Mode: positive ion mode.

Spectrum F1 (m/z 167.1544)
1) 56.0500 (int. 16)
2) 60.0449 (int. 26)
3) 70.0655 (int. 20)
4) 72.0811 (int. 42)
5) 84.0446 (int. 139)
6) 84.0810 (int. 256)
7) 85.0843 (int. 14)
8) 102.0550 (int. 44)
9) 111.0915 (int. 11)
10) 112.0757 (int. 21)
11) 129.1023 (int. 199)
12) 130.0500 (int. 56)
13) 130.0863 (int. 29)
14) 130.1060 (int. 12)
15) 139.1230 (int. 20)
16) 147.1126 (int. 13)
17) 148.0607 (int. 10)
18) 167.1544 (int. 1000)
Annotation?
Tentative composition C10H19N2+. tR 0.6 min.

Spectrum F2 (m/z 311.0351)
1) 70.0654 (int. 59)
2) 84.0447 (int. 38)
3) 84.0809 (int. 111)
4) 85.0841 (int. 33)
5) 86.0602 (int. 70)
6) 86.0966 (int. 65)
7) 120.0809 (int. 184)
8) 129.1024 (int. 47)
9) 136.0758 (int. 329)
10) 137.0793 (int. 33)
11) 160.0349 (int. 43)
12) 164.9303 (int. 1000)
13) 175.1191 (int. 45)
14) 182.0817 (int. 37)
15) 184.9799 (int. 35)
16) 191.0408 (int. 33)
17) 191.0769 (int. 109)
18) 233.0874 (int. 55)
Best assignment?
By mass alone: 136.0758 C8H10NO+, 120.0809 C8H10N+, 86.0966 C5H12N+, 86.0602 C4H8NO+, 84.0809 C5H10N+, 70.0654 C4H8N+. Often a marker: 136.0758 (tyrosine immonium), 120.0809 (phenylalanine immonium); isomers are possible. tR 0.6 min.

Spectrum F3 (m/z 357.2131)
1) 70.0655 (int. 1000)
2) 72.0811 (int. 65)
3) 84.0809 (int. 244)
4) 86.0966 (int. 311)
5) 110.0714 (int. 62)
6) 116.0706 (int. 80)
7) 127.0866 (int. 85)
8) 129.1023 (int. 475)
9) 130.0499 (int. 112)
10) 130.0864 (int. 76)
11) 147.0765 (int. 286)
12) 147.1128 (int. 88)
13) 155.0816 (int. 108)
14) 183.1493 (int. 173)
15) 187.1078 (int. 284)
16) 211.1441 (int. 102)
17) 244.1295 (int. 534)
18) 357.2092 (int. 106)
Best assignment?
[M+H]+ of C16H28N4O5; a weak lead is Ile-Pro-Gln, CCC(C)C(N)C(=O)N1CCCC1C(=O)NC(CCC(N)=O)C(=O)O or something close to it. Confidence 0.52. tR 0.7 min.
Fragment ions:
- m/z 357.2092 C16H29N4O5+ precursor
- m/z 244.1295 C10H18N3O4+
- m/z 211.1441 C11H19N2O2+
- m/z 187.1078 C8H15N2O3+
- m/z 183.1493 C10H19N2O+
- m/z 155.0816 C7H11N2O2+
- m/z 147.1128 C6H15N2O2+
- m/z 147.0765 C5H11N2O3+
- m/z 130.0864 C6H12NO2+
- m/z 130.0499 C5H8NO3+
- m/z 129.1023 C6H13N2O+
- m/z 127.0866 C6H11N2O+
- m/z 116.0706 C5H10NO2+
- m/z 110.0714 C5H8N3+
- m/z 86.0966 C5H12N+
- m/z 84.0809 C5H10N+
- m/z 72.0811 C4H10N+
- m/z 70.0655 C4H8N+
Chance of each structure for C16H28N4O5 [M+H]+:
- Leu-Pro-Gln, CC(C)CC(N)C(=O)N1CCCC1C(=O)NC(CCC(N)=O)C(=O)O: 0.15
- Ile-Pro-Gln, CCC(C)C(N)C(=O)N1CCCC1C(=O)NC(CCC(N)=O)C(=O)O: 0.12
- other: 0.73

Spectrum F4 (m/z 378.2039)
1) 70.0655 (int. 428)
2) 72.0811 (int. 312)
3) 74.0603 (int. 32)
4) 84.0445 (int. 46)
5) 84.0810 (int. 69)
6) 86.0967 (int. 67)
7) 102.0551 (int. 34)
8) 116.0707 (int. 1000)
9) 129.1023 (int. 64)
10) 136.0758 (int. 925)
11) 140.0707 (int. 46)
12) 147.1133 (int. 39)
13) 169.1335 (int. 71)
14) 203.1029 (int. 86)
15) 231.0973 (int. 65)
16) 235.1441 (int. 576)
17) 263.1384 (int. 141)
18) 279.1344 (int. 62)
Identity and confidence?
[M+H]+ of C19H27N3O5; a weak lead is Tyr-Val-Pro, CC(C)C(NC(=O)C(N)Cc1ccc(O)cc1)C(=O)N1CCCC1C(=O)O or something close to it. Likely class: Carboxylic acids and derivatives. Confidence 0.52. tR 0.7 min.
Fragment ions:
- m/z 279.1344 C14H19N2O4+ (C5H9NO lost)
- m/z 263.1384 C14H19N2O3+
- m/z 235.1441 C13H19N2O2+
- m/z 231.0973 C9H15N2O5+
- m/z 203.1029 C8H15N2O4+
- m/z 169.1335 C9H17N2O+
- m/z 140.0707 C7H10NO2+
- m/z 136.0758 C8H10NO+
- m/z 129.1023 C6H13N2O+
- m/z 116.0707 C5H10NO2+
- m/z 86.0967 C5H12N+
- m/z 84.0810 C5H10N+
- m/z 84.0445 C4H6NO+
- m/z 72.0811 C4H10N+
- m/z 70.0655 C4H8N+
Chance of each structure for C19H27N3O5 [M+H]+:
- Val-Tyr-Pro, CC(C)C(N)C(=O)NC(Cc1ccc(O)cc1)C(=O)N1CCCC1C(=O)O: 0.27
- Tyr-Val-Pro, CC(C)C(NC(=O)C(N)Cc1ccc(O)cc1)C(=O)N1CCCC1C(=O)O: 0.20
- other: 0.53

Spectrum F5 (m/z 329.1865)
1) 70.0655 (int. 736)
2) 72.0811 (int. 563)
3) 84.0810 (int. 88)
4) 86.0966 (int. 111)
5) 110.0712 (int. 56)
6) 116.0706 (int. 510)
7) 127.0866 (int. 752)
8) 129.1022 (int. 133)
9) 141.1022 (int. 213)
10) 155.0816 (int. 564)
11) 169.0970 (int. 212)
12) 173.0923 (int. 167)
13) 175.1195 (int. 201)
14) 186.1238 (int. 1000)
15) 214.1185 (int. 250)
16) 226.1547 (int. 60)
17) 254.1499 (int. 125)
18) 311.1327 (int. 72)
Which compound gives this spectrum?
By mass alone: 173.0923 C7H13N2O3+, 169.0970 C8H13N2O2+, 155.0816 C7H11N2O2+, 141.1022 C7H13N2O+, 129.1022 C6H13N2O+, 127.0866 C6H11N2O+, 116.0706 C5H10NO2+, 110.0712 C5H8N3+, 86.0966 C5H12N+, 84.0810 C5H10N+, 72.0811 C4H10N+, 70.0655 C4H8N+. Often a marker: 70.0655 (proline immonium); isomers are possible. tR 0.7 min.

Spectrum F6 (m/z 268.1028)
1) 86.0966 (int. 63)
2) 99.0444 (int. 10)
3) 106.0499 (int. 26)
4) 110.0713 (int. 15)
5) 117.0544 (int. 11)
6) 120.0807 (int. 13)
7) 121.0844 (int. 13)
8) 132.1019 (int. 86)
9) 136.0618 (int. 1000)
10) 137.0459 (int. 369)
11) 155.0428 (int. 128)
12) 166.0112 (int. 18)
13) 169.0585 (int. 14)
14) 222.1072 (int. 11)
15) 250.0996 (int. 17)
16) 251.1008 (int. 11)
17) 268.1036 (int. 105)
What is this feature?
Likely Adenosine, Nc1ncnc2c1ncn2C1OC(CO)C(O)C1O (C10H13N5O4, [M+H]+). Likely class: Purine nucleosides. Confidence 0.80. tR 0.8 min.
Fragment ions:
- m/z 268.1036 C10H14N5O4+ precursor
- m/z 137.0459 C5H5N4O+
- m/z 136.0618 C5H6N5+ protonated adenine
Chance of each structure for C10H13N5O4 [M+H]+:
- Adenosine, Nc1ncnc2c1ncn2C1OC(CO)C(O)C1O: 0.80
- other: 0.20

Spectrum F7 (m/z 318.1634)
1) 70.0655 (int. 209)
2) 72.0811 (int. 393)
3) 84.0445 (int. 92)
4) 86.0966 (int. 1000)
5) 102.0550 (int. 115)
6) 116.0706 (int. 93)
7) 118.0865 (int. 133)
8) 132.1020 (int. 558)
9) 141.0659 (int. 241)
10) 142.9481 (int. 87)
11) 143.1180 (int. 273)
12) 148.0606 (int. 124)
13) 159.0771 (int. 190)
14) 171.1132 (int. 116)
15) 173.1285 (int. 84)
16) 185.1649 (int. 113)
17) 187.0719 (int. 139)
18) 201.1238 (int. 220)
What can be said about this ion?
By mass alone: 173.1285 C8H17N2O2+, 148.0606 C5H10NO4+, 143.1180 C7H15N2O+, 132.1020 C6H14NO2+, 118.0865 C5H12NO2+, 116.0706 C5H10NO2+, 102.0550 C4H8NO2+, 86.0966 C5H12N+, 84.0445 C4H6NO+, 72.0811 C4H10N+, 70.0655 C4H8N+. Often a marker: 86.0966 (leucine or isoleucine immonium), 70.0655 (proline immonium); isomers are possible. tR 0.8 min.

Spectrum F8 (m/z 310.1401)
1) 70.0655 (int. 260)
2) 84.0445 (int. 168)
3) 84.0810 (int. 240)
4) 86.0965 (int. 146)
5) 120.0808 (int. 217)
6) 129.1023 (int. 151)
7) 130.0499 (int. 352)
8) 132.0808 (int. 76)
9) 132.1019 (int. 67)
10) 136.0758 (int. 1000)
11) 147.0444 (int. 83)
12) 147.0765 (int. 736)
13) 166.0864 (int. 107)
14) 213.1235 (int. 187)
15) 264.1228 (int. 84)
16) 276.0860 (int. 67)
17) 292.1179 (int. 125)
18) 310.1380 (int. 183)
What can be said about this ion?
Likely tyrosylglutamine, NC(=O)CCC(NC(=O)C(N)Cc1ccc(O)cc1)C(=O)O or a close isomer (C14H19N3O5, [M+H]+). Likely class: Carboxylic acids and derivatives. Confidence 0.72. tR 0.9 min.
Fragment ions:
- m/z 310.1380 C14H20N3O5+ precursor
- m/z 213.1235 C10H17N2O3+ (C4H3NO2 lost)
- m/z 166.0864 C9H12NO2+
- m/z 147.0765 C5H11N2O3+
- m/z 147.0444 C9H7O2+
- m/z 136.0758 C8H10NO+
- m/z 132.1019 C6H14NO2+
- m/z 132.0808 C9H10N+
- m/z 130.0499 C5H8NO3+
- m/z 129.1023 C6H13N2O+
- m/z 120.0808 C8H10N+
- m/z 86.0965 C5H12N+
- m/z 84.0810 C5H10N+
- m/z 84.0445 C4H6NO+
- m/z 70.0655 C4H8N+
Chance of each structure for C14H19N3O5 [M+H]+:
- tyrosylglutamine, NC(=O)CCC(NC(=O)C(N)Cc1ccc(O)cc1)C(=O)O: 0.72
- other: 0.28

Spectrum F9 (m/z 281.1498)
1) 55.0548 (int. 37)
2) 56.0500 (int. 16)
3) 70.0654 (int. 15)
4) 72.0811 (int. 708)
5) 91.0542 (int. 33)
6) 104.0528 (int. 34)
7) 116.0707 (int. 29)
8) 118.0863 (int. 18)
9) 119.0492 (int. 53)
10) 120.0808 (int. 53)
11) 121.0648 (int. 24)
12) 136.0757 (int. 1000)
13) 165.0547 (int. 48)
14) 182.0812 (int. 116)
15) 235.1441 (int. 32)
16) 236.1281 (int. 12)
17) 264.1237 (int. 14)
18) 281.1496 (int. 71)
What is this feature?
[M+H]+ of C14H20N2O4; a weak lead is Val-Tyr, CC(C)C(N)C(=O)NC(Cc1ccc(O)cc1)C(=O)O or something close to it. Likely class: Carboxylic acids and derivatives. Confidence 0.69. tR 1.1 min.
Fragment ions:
- m/z 281.1496 C14H21N2O4+ precursor
- m/z 182.0812 C9H12NO3+ (C5H9NO lost)
- m/z 165.0547 C9H9O3+
- m/z 136.0757 C8H10NO+
- m/z 120.0808 C8H10N+
- m/z 119.0492 C8H7O+
- m/z 72.0811 C4H10N+
Chance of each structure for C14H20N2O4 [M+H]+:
- Val-Tyr, CC(C)C(N)C(=O)NC(Cc1ccc(O)cc1)C(=O)O: 0.22
- Tyrosyl-Valine, CC(C)C(NC(=O)C(N)Cc1ccc(O)cc1)C(=O)O: 0.05
- other: 0.73

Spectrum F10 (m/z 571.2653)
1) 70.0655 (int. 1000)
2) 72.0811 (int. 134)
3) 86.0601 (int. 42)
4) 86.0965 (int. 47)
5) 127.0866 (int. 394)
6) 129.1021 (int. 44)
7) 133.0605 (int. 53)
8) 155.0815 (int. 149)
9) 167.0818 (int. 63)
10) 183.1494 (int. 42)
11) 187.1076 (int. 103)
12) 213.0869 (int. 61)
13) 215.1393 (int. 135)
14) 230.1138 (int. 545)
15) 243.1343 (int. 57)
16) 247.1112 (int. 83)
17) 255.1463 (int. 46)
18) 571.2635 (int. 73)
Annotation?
By mass alone: 167.0818 C8H11N2O2+, 155.0815 C7H11N2O2+, 127.0866 C6H11N2O+, 72.0811 C4H10N+, 70.0655 C4H8N+. Often a marker: 70.0655 (proline immonium); isomers are possible. tR 1.5 min.

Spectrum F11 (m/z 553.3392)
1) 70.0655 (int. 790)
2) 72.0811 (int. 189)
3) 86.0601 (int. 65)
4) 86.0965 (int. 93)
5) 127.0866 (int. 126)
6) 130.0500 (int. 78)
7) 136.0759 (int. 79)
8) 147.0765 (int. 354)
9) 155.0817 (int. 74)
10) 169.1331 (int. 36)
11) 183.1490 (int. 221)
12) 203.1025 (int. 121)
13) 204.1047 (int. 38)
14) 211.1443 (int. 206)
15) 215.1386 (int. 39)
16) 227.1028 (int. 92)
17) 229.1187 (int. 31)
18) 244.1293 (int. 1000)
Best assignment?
Candidate ion formulas, none certain: C31H45N4O5+ (97% of fragment height). By mass alone: 155.0817 C7H11N2O2+, 147.0765 C5H11N2O3+, 136.0759 C8H10NO+, 130.0500 C5H8NO3+, 127.0866 C6H11N2O+, 86.0965 C5H12N+, 86.0601 C4H8NO+, 72.0811 C4H10N+, 70.0655 C4H8N+. Often a marker: 70.0655 (proline immonium); isomers are possible. tR 1.9 min.

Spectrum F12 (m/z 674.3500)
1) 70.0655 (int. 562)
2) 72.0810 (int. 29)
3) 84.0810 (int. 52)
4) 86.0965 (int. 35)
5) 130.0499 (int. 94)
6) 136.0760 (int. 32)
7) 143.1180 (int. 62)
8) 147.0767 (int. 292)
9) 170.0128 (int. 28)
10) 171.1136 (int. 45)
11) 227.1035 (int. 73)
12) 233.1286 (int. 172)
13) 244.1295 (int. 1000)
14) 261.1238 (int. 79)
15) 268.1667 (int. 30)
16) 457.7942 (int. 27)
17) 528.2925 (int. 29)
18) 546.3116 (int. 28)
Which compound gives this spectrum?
[M+H]+ of C32H47N7O9; a weak lead is CC(N)C(=O)NC(C(=O)N1CCCC1C(=O)NC(Cc1ccc(O)cc1)C(=O)N1CCCC1C(=O)NC(CCC(N)=O)C(=O)O)C(C)C or something close to it. Likely class: Carboxylic acids and derivatives. Confidence 0.56. tR 2.8 min.
Fragment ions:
- m/z 261.1238 C14H17N2O3+
- m/z 244.1295 C10H18N3O4+
- m/z 233.1286 C13H17N2O2+
- m/z 171.1136 C8H15N2O2+
- m/z 147.0767 C5H11N2O3+
- m/z 143.1180 C7H15N2O+
- m/z 130.0499 C5H8NO3+
- m/z 84.0810 C5H10N+
- m/z 70.0655 C4H8N+
Chance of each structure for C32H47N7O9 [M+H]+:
- CC(N)C(=O)NC(C(=O)N1CCCC1C(=O)NC(Cc1ccc(O)cc1)C(=O)N1CCCC1C(=O)NC(CCC(N)=O)C(=O)O)C(C)C: 0.56
- other: 0.44

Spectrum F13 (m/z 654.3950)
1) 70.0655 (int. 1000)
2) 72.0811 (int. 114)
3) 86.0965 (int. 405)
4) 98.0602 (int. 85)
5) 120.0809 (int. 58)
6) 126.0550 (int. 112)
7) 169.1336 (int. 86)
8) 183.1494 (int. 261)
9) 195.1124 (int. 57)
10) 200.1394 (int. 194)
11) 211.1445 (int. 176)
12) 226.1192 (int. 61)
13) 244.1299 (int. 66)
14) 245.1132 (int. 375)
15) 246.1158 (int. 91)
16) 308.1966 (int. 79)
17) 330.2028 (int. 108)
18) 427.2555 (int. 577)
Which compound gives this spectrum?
Tentative composition C34H52N7O6+. Confidence 0.56. tR 4.4 min.
Fragment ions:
- m/z 427.2555 C20H35N4O6+
- m/z 308.1966 C16H26N3O3+
- m/z 245.1132 C10H17N2O5+
- m/z 226.1192 C10H16N3O3+
- m/z 211.1445 C11H19N2O2+
- m/z 200.1394 C9H18N3O2+
- m/z 195.1124 C10H15N2O2+
- m/z 183.1494 C10H19N2O+
- m/z 169.1336 C9H17N2O+
- m/z 126.0550 C6H8NO2+
- m/z 120.0809 C8H10N+
- m/z 98.0602 C5H8NO+
- m/z 86.0965 C5H12N+
- m/z 72.0811 C4H10N+
- m/z 70.0655 C4H8N+

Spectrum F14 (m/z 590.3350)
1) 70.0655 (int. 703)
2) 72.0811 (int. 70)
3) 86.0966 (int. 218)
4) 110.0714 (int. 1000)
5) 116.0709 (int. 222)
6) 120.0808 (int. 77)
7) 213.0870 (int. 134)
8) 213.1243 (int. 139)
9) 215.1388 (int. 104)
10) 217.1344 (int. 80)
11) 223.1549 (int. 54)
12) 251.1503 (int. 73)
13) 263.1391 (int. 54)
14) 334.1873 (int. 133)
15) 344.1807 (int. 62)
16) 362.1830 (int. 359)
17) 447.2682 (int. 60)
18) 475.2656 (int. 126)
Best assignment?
By mass alone: 120.0808 C8H10N+, 116.0709 C5H10NO2+, 110.0714 C5H8N3+, 86.0966 C5H12N+, 72.0811 C4H10N+, 70.0655 C4H8N+. Often a marker: 110.0714 (histidine immonium), 86.0966 (leucine or isoleucine immonium), 70.0655 (proline immonium); isomers are possible. tR 5.3 min.

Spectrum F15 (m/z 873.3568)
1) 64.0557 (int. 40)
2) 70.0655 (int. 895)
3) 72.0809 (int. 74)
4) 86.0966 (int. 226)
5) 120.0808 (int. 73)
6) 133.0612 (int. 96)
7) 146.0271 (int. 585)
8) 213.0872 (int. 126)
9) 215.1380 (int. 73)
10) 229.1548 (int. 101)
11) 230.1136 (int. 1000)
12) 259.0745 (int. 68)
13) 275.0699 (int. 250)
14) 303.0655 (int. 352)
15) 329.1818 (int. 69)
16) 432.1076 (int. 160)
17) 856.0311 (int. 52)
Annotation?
By mass alone: 120.0808 C8H10N+, 86.0966 C5H12N+, 72.0809 C4H10N+, 70.0655 C4H8N+. Often a marker: 86.0966 (leucine or isoleucine immonium), 70.0655 (proline immonium); isomers are possible. tR 5.3 min.

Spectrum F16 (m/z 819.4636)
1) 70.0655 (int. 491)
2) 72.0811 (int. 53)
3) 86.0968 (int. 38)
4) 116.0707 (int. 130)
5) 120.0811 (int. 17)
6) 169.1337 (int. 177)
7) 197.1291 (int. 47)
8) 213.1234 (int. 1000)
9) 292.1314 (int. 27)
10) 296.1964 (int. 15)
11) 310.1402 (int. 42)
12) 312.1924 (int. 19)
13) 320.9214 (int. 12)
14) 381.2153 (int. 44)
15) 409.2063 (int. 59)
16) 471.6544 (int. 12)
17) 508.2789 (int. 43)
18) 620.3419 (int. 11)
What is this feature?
By mass alone: 169.1337 C9H17N2O+, 116.0707 C5H10NO2+, 72.0811 C4H10N+, 70.0655 C4H8N+. Often a marker: 70.0655 (proline immonium); isomers are possible. tR 5.5 min.

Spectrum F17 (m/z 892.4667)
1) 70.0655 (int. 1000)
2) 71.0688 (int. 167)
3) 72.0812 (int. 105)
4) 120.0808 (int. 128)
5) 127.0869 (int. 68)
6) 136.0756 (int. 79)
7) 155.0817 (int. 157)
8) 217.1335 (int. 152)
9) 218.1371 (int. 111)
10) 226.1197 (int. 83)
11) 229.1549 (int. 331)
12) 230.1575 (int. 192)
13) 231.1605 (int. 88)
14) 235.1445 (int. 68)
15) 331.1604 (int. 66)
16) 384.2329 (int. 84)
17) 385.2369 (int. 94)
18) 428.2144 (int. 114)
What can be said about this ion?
By mass alone: 155.0817 C7H11N2O2+, 136.0756 C8H10NO+, 127.0869 C6H11N2O+, 120.0808 C8H10N+, 72.0812 C4H10N+, 70.0655 C4H8N+. Often a marker: 70.0655 (proline immonium); isomers are possible. tR 6.3 min.

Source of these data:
Organism: Bacteroides thetaiotaomicron
MS platform: Q Exactive
Preparation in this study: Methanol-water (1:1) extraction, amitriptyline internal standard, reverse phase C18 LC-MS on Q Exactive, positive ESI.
Sample: time: 6 h; method: C18 reverse phase, positive ESI, Q Exactive; dose: 100 uL; strain: VPI-5482; treatment: none (BHI only); extract: methanol-water (1:1); medium: diluted BHI; material: culture supernatant; setting: anaerobic
Project: Bacteroides thetaiotaomicron
Tags: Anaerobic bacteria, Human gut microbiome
